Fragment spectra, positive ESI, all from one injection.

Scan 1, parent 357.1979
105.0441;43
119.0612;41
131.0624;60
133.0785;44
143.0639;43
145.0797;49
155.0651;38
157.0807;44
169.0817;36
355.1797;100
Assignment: Fragments with one fitting formula: 105.0441 C6H5N2+. Formula: undetermined. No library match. RT = 278 s

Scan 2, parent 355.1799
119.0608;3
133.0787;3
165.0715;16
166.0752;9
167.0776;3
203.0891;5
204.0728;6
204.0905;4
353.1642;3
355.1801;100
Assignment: Fragments with one fitting formula: 119.0608 C7H7N2+. Formula: undetermined. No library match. RT = 281 s

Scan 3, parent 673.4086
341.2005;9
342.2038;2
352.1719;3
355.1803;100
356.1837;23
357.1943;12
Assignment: Tentative composition C40H58NaO7+. This ion alone may not settle the call. Some main peaks are unassigned, so the spectrum may be mixed. RT = 287 s

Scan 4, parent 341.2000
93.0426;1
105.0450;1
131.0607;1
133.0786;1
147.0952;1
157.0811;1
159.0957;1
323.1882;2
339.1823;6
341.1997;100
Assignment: Neutral losses: H2O to 323.1882. Fragments with one fitting formula: 131.0607 C8H7N2+, 105.0450 C6H5N2+. Formula: undetermined. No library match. RT = 287 s

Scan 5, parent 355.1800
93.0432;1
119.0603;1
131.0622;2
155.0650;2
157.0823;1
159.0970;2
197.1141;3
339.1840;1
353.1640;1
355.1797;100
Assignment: Fragments with one fitting formula: 119.0603 C7H7N2+. Formula: undetermined. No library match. RT = 288 s

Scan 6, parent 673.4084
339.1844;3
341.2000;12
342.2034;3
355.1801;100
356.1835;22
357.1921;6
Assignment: Tentative composition C40H58NaO7+. This ion alone may not settle the call. Some main peaks are unassigned, so the spectrum may be mixed. RT = 289 s

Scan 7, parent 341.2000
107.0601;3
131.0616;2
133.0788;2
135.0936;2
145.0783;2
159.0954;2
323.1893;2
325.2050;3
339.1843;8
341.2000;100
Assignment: Neutral losses: H2O to 323.1893. Fragments with one fitting formula: 107.0601 C6H7N2+. Formula: undetermined. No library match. RT = 289 s

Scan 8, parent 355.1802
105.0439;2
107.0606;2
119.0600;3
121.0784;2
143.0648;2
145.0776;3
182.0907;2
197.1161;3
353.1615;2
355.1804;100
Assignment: Fragments with one fitting formula: 119.0600 C7H7N2+, 107.0606 C6H7N2+. Formula: undetermined. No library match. RT = 290 s

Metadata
Organism or sample type: Sarcophyton glaucum
Instrument: maXis
Method: C18 reverse phase, ESI positive, maXis
Genotype: clade F
Latitude and longitude as deposited: 7.18 N, 134.36 E
Material: soft coral tissue, dried
Extract: dichloromethane-methanol (1:1)
Study: Sarcophyton coral samples from Palau
Accession: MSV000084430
